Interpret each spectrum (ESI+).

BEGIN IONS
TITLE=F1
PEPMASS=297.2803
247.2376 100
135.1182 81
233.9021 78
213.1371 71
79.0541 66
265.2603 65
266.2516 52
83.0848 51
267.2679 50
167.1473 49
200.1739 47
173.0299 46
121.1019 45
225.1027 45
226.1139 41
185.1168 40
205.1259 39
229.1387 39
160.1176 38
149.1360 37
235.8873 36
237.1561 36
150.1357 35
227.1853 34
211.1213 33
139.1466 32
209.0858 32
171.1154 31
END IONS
Tentative composition C19H37O2+. A better scan would help confirm this. Much of the strong signal is not assigned to this ion. tR 7.8 min.

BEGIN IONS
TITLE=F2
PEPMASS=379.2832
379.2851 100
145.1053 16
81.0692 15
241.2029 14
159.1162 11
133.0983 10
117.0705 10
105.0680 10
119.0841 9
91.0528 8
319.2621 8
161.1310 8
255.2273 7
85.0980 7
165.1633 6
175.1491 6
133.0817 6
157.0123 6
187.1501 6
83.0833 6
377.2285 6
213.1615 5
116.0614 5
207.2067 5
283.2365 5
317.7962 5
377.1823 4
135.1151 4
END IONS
Precursor loses C2H4O2 to 319.2621. Fragments with one fitting formula: 165.1633 C12H21+, 159.1162 C12H15+, 117.0705 C9H9+, 81.0692 C6H9+. tR 7.8 min.

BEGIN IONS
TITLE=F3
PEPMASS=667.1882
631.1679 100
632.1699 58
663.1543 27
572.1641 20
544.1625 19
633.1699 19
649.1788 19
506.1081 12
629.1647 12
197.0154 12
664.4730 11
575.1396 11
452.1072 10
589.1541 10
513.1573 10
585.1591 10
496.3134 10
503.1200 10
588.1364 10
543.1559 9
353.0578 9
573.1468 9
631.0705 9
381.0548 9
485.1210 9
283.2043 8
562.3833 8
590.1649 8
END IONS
Precursor loses H2O to 649.1788, 2 H2O to 631.1679. tR 7.8 min.

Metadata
Species: Homo sapiens
Acquired on: maXis
Study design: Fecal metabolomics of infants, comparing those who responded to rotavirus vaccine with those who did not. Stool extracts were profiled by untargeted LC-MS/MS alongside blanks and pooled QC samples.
Sample metadata: clinical group: rotavirus vaccine responder; cesarean delivery: No; treatment: antibiotic use: <1 week; material: stool; extract: 90% ethanol
Study: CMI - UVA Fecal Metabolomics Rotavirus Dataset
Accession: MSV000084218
